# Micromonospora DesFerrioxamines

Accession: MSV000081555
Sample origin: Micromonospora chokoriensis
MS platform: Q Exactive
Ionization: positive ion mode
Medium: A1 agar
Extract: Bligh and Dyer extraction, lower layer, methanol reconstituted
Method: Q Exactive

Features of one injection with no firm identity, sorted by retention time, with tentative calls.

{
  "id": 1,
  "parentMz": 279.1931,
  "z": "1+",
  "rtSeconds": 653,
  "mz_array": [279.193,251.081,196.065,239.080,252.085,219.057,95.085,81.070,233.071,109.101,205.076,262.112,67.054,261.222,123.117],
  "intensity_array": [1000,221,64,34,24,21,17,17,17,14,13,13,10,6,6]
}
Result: Fragments with one fitting formula: 109.101 C8H13+, 95.085 C7H11+, 81.070 C6H9+.

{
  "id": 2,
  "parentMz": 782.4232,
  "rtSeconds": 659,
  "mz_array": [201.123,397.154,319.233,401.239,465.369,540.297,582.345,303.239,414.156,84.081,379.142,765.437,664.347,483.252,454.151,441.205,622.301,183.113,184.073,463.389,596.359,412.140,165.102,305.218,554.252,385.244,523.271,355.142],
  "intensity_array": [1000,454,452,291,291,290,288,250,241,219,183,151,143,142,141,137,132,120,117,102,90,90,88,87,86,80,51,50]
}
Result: Fragments with one fitting formula: 165.102 C9H13N2O+, 84.081 C5H10N+. Often a marker: 84.081 (lysine or pipecolate immonium); isomers are possible.

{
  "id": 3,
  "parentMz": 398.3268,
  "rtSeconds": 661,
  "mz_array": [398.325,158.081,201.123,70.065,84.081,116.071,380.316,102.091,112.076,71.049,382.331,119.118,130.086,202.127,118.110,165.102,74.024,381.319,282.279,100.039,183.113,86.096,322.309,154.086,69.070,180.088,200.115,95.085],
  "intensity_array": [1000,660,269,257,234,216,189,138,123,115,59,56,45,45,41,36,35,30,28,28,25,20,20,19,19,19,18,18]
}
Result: Tentative composition C23H44NO4+.
Fragment ions: 70.065 C4H8N+ | 71.049 C4H7O+ | 74.024 C2H4NO2+ | 84.081 C5H10N+ | 100.039 C4H6NO2+ | 102.091 C5H12NO+ | 112.076 C6H10NO+ | 116.071 C5H10NO2+ | 130.086 C6H12NO2+ | 158.081 C7H12NO3+ | 282.279 C18H36NO+ | 380.316 C23H42NO3+ loss of H2O | 398.325 precursor

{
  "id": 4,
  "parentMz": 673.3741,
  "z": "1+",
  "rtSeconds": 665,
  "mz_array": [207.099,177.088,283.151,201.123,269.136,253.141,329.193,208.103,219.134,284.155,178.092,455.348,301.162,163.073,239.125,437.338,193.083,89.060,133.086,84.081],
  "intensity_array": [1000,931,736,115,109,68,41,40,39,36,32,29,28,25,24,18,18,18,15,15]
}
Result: Not annotated.

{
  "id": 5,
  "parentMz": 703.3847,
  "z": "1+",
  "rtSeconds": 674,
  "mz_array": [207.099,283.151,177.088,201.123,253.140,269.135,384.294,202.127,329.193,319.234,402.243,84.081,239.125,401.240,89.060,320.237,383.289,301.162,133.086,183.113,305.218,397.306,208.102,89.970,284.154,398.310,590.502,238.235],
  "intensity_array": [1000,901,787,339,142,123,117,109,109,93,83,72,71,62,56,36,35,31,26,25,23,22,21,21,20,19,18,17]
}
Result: Fragments with one fitting formula: 89.060 C4H9O2+, 84.081 C5H10N+.

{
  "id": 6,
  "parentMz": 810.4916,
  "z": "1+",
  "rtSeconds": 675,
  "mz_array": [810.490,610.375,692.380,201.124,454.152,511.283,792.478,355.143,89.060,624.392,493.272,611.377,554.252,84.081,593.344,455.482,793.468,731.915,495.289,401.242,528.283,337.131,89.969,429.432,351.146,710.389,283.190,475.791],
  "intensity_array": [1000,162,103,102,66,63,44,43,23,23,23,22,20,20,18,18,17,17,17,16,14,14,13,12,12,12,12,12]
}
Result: Mass differences fit NH3 to 793.468. Fragments with one fitting formula: 89.060 C4H9O2+, 84.081 C5H10N+.

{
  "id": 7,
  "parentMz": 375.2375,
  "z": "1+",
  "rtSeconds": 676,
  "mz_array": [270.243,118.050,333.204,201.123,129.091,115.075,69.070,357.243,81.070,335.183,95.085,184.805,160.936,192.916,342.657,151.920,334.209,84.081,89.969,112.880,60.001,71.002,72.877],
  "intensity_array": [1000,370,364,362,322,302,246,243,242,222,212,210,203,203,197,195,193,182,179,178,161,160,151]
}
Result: Fragments with one fitting formula: 129.091 C7H13O2+, 118.050 C4H8NO3+, 115.075 C6H11O2+, 95.085 C7H11+, 84.081 C5H10N+, 81.070 C6H9+, 69.070 C5H9+. Often a marker: 84.081 (lysine or pipecolate immonium); isomers are possible.

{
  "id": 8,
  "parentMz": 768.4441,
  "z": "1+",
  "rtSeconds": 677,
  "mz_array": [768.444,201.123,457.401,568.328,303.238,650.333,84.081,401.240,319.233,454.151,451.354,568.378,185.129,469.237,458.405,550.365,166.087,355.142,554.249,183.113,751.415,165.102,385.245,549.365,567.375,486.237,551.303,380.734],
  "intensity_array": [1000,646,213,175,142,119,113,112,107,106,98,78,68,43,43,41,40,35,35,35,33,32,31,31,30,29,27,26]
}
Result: Fragments with one fitting formula: 166.087 C9H12NO2+, 84.081 C5H10N+. Often a marker: 84.081 (lysine or pipecolate immonium); isomers are possible.
